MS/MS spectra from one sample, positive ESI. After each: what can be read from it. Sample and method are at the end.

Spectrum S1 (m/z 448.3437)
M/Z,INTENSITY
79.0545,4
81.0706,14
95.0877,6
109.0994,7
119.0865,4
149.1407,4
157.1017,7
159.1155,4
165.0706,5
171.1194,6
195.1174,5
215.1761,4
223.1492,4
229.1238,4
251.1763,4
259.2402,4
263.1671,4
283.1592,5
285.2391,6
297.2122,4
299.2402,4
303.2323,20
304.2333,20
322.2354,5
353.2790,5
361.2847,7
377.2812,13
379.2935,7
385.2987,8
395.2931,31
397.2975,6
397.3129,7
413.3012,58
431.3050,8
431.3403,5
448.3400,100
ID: Best ion formula, uncertain: C27H46NO4+. Observed at 128 s.

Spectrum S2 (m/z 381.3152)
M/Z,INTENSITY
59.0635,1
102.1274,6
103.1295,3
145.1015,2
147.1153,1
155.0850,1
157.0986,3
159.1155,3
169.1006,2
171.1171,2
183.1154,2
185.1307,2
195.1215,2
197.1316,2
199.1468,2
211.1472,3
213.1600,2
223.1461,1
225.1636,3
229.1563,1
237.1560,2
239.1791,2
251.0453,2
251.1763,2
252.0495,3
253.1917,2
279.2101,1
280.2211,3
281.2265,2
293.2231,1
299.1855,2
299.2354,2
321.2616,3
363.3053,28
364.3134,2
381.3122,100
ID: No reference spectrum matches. Formula: undetermined. Neutral losses: H2O to 363.3053. Small ions: 171.1171 C13H15+, 169.1006 C13H13+, 145.1015 C11H13+, 102.1274 C6H16N+. Observed at 131 s.

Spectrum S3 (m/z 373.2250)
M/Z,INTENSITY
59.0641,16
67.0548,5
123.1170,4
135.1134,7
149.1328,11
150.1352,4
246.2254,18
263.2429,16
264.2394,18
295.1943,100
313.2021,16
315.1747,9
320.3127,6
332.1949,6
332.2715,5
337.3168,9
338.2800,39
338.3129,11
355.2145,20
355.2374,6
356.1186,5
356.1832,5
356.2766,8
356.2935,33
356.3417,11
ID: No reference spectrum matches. Formula: undetermined. Neutral losses: H2O to 355.2145, C2H4O2 to 313.2021. Small ions: 149.1328 C11H17+. Observed at 133 s.

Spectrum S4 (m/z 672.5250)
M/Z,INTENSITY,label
89.0582,1,
133.0860,2,C6H13O3+
177.1103,2,
221.1388,1,C10H21O5+
285.2794,1,C18H37O2+
295.1939,3,C20H25NO+•
296.1997,2,C20H26NO+
329.3038,1,C20H41O3+
394.2986,1,
459.2883,2,
465.2438,1,
489.3490,1,
551.4291,1,
552.4343,6,C33H60O6+•
611.4699,1,C32H67O10+ (C2H7NO lost)
612.4543,2,
612.5082,1,
613.3427,1,
637.4186,1,
637.4651,1,
654.3715,1,
655.4992,14,C34H71O11+ (NH3 lost)
672.5237,100,C34H74NO11+ precursor
ID: Best ion formula, uncertain: C34H74NO11+. The call may need more than this one scan. Observed at 139 s.
Ranked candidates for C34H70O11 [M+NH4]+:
  CCCCCCCCCCCCCCOCCOCCOCCOCCOCCOCCOCCOCCOCCOCCO, p=0.26
  none of these, p=0.74

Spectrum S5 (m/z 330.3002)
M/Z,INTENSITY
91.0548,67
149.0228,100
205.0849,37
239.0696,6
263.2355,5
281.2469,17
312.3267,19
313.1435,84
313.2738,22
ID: Ion formula C19H40NO3+; adduct and structure open. Observed at 141 s.

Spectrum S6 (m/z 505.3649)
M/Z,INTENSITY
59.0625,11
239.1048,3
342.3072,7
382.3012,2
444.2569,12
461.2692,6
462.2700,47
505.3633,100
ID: Best ion formula, uncertain: C29H49N2O5+. Another ion of the same compound would help confirm this. Observed at 142 s.

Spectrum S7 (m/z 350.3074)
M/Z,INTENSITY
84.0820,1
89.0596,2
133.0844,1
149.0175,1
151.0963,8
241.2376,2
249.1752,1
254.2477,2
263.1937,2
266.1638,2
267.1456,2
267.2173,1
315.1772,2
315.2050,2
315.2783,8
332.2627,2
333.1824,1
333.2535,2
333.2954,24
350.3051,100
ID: Best ion formula, uncertain: C22H40NO2+. The call may need more than this one scan. Observed at 151 s.

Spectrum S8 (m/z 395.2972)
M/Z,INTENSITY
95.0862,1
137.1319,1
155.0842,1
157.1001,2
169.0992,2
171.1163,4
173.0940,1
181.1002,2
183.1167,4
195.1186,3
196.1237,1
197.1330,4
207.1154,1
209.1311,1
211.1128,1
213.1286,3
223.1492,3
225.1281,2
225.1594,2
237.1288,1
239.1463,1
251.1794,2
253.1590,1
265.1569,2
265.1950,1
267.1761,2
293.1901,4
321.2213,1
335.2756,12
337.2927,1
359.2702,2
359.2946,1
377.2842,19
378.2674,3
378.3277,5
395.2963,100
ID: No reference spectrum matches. Tentative formulas, best first: C24H43O2S+ (52% of fragment height). Neutral losses: C2H4O2 to 335.2756. Small ions: 171.1163 C13H15+, 137.1319 C10H17+, 95.0862 C7H11+. Observed at 151 s.

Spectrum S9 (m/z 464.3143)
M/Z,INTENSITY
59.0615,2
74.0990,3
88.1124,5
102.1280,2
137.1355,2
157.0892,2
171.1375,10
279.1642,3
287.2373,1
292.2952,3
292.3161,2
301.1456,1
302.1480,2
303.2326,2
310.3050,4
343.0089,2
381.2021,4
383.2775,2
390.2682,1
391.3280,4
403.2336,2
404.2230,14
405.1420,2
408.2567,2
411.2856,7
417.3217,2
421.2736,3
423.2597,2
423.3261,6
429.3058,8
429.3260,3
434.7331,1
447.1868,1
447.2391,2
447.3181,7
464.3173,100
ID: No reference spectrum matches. Formula: undetermined. Small ions: 102.1280 C6H16N+, 88.1124 C5H14N+. Observed at 152 s.

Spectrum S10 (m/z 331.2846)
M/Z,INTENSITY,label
57.0721,6,
91.0547,24,C7H7+
92.0576,10,
95.0856,7,C7H11+
98.9835,5,
149.0225,34,
150.0266,25,
176.9877,4,
205.0832,6,
206.0859,9,
239.2362,18,C16H31O+ (C3H8O3 lost)
252.9999,5,
257.2453,7,C16H33O2+ (C3H6O2 lost)
282.2485,11,
313.2738,100,C19H37O3+ (H2O lost)
314.1468,51,
314.2791,16,
331.2822,39,C19H39O4+ precursor
ID: Likely the lipid MG 16:0 (C19H38O4, [M+H]+). Observed at 153 s.

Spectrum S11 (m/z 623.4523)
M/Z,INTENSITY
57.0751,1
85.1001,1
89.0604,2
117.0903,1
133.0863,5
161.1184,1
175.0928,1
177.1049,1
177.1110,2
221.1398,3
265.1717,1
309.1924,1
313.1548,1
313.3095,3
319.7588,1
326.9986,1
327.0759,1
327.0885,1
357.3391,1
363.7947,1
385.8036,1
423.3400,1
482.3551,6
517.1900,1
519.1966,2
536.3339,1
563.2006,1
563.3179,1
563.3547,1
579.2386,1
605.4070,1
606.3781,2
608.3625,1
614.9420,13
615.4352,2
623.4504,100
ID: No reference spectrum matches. Formula: undetermined. Small ions: 133.0863 C6H13O3+, 89.0604 C4H9O2+. Possible markers: 133.0863 (polyethylene glycol unit), 89.0604 (polyethylene glycol unit). Observed at 155 s.

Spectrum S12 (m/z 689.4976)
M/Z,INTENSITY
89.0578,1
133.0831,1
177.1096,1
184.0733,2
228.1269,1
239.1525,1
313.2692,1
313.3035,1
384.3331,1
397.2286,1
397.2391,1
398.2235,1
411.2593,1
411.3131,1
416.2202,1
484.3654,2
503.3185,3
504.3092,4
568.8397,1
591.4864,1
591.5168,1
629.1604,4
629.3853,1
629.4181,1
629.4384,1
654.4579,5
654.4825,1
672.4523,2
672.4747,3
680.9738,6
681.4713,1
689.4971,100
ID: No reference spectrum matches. Formula: undetermined. Neutral losses: H2O + NH3 to 654.4579, H3PO4 to 591.5168. Observed at 157 s.

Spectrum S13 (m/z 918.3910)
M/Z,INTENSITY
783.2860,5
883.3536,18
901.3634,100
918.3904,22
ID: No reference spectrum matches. Formula: undetermined. Neutral losses: NH3 to 901.3634, H2O + NH3 to 883.3536. Observed at 165 s.

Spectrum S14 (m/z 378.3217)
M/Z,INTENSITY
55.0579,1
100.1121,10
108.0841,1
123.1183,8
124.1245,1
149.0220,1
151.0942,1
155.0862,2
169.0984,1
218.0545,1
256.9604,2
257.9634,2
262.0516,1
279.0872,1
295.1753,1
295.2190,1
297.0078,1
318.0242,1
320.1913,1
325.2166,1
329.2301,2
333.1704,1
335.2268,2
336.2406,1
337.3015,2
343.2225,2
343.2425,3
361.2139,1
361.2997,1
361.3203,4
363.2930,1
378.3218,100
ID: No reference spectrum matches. Formula: undetermined. Small ions: 155.0862 C12H11+, 100.1121 C6H14N+. Observed at 166 s.

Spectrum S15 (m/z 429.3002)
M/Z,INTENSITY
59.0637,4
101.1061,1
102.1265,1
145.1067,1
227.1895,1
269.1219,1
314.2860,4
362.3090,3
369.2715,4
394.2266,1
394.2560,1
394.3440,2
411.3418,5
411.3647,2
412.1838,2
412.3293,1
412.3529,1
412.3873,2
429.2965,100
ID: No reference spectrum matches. Formula: undetermined. Small ions: 102.1265 C6H16N+, 101.1061 C5H13N2+. Observed at 171 s.

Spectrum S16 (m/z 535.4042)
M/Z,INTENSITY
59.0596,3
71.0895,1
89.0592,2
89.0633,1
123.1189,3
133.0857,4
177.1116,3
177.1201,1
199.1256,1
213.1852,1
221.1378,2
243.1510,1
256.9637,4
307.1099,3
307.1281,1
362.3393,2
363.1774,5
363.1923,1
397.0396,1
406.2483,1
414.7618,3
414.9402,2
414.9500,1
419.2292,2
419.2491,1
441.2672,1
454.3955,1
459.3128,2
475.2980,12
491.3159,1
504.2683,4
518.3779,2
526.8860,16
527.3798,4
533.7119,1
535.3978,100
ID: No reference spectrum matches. Formula: undetermined. Neutral losses: NH3 to 518.3779. Small ions: 89.0592 C4H9O2+, 59.0596 C2H7N2+. Observed at 172 s.

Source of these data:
Organism: Mus musculus
Method: QTOF positive mode
Material: macrophages
Treatment: BSA (control)
Genotype: RAGE knockout
Data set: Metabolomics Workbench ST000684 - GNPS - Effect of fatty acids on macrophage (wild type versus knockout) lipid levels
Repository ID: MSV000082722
